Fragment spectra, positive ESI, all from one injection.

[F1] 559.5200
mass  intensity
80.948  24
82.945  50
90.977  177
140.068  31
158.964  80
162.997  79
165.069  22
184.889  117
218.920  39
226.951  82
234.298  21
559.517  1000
Reads as inorganic or metal-containing ion. Observed at 2.8 min.

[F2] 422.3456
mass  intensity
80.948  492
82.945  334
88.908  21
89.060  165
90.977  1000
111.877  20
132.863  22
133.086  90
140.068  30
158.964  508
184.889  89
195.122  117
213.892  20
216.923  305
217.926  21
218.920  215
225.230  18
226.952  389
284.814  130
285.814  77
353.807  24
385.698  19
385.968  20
The ion is C22H48NO6+. This scan alone may not settle the call. Some main peaks are unassigned, so the spectrum may be mixed. Observed at 2.8 min.

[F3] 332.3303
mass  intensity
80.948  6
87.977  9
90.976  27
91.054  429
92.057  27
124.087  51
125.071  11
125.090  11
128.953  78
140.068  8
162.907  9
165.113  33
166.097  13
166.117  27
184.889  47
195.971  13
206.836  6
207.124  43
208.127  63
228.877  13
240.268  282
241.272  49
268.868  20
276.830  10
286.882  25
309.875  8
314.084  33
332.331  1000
Assigned ions: 240.268 C16H34N+, 91.054 C7H7+. [M]+ of C23H42N; a weak lead is Benzyl-dimethyl-tetradecylammonium, CCCCCCCCCCCCCC[N+](C)(C)Cc1ccccc1 or something close to it. Likely class: Benzene and substituted derivatives. Observed at 2.8 min.
Structure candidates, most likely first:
Benzyl-dimethyl-tetradecylammonium, CCCCCCCCCCCCCC[N+](C)(C)Cc1ccccc1 as [M]+, p=0.61
Piptamine(antibiotic), CCCCCCCCCCCCCCCN(C)Cc1ccccc1 as [M+H]+, p=0.06
N-benzylhexadecan-1-amine, CCCCCCCCCCCCCCCCNCc1ccccc1 as [M+H]+, p=0.06
something else, p=0.27

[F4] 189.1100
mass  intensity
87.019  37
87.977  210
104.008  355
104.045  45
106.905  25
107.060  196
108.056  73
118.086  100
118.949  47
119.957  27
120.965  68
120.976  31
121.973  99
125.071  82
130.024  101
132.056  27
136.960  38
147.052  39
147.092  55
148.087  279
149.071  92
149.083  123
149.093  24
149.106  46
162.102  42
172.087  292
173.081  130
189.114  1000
No formula scored well. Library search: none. Observed at 2.8 min.

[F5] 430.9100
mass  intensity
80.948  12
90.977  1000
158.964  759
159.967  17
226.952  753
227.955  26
Reads as inorganic or metal-containing ion. Observed at 2.8 min.

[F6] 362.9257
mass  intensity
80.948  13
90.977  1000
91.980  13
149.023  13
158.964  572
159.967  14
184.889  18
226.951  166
Reads as inorganic or metal-containing ion. Observed at 2.8 min.

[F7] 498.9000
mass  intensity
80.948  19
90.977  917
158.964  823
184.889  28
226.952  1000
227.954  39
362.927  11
Likely salt cluster ion: C7H3O10F6Na6+. Observed at 2.8 min.

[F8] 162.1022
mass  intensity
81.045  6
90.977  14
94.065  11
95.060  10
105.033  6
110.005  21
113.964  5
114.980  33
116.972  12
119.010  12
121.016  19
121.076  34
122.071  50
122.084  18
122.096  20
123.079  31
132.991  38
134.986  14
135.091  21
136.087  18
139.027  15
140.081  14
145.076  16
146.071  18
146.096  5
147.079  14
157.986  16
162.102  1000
Losses from the precursor: NH3 to 145.076, HCN to 135.091. Tentative composition C9H12N3+. Observed at 2.8 min.

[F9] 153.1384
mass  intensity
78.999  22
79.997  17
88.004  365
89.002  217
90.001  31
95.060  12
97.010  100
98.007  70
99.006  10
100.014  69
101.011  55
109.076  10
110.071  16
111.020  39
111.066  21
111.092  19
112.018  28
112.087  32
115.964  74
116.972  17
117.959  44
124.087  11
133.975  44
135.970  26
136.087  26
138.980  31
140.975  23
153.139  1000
Tentative composition C9H17N2+. Another ion of the same compound would help confirm this. Observed at 2.8 min.

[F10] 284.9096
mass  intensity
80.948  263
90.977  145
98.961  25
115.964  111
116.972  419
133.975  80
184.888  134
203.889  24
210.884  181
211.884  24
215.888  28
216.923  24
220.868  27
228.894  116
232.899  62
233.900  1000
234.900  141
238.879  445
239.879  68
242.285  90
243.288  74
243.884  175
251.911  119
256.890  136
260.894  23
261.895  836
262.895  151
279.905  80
Reads as inorganic or metal-containing ion. Observed at 2.8 min.

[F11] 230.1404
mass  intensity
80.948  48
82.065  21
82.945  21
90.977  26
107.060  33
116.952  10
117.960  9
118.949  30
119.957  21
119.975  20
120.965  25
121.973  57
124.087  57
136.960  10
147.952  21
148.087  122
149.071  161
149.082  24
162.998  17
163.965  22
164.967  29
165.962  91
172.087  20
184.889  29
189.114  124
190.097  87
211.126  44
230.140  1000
Assigned ions: 189.114 C10H13N4+, 148.087 C8H10N3+. Tentative composition C12H16N5+. Observed at 2.9 min.

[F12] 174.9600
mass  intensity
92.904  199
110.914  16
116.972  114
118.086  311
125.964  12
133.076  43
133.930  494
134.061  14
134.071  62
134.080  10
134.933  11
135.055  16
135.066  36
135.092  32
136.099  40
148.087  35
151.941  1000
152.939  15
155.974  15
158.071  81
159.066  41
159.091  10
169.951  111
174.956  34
Reads as inorganic or metal-containing ion. This scan alone may not settle the call. Observed at 2.9 min.

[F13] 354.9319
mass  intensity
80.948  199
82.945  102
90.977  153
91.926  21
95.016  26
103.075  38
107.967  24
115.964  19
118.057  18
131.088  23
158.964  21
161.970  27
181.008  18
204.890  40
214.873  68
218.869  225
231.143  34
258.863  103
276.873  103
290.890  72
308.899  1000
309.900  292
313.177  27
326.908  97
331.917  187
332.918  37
Reads as inorganic or metal-containing ion. Observed at 2.9 min.

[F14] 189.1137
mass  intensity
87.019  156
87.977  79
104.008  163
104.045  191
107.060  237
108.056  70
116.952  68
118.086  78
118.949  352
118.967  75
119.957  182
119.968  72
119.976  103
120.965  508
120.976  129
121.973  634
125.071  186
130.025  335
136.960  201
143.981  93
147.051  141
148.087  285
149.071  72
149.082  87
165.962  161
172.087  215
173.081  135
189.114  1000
Losses from the precursor: NH3 to 172.087. The ion is C10H13N4+. May be an in-source fragment. Some main peaks are unassigned, so the spectrum may be mixed. Observed at 2.9 min.

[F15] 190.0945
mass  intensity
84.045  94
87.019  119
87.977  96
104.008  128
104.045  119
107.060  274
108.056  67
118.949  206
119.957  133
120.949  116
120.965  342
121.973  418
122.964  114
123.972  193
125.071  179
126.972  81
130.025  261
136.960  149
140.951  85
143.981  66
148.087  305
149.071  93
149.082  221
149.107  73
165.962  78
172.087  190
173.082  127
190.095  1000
No formula scored well. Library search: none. Observed at 2.9 min.

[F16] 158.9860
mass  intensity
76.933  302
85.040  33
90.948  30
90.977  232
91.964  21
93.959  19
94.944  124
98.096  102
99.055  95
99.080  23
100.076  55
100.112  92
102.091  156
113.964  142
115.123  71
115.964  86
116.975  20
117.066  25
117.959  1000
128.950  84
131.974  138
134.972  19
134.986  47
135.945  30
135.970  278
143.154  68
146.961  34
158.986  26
Reads as inorganic or metal-containing ion. Observed at 2.9 min.

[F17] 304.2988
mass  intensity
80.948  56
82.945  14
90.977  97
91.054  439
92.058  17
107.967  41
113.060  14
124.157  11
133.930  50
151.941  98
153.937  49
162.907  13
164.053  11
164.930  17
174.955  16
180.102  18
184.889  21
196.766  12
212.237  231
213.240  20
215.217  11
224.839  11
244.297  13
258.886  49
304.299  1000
[M]+ of C21H38N; a weak lead is Benzododecinium, CCCCCCCCCCCC[N+](C)(C)Cc1ccccc1 or something close to it. This spectrum alone may not be enough to confirm it. Observed at 2.9 min.
Structure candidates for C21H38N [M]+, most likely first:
Benzododecinium, CCCCCCCCCCCC[N+](C)(C)Cc1ccccc1, p=0.61
something else, p=0.39

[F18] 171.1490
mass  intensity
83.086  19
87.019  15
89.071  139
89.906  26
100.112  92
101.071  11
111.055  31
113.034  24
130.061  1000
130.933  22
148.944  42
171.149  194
Fragments: 100.112 C6H14N+, 89.071 C3H9N2O+. Likely formula C9H18N2O ([M+H]+, ion C9H19N2O+). Some main peaks are unassigned, so the spectrum may be mixed. Observed at 2.9 min.

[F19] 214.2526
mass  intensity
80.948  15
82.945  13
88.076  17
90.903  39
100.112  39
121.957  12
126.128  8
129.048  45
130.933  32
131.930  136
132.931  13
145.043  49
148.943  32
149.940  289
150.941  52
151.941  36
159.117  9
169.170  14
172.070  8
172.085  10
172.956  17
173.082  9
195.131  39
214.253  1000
Tentative composition C14H32N+. Observed at 2.9 min.

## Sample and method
Instrument: Q Exactive
Run type: blank
Data set: ONR MouseStudy
Tags: Sleep Disruption
MassIVE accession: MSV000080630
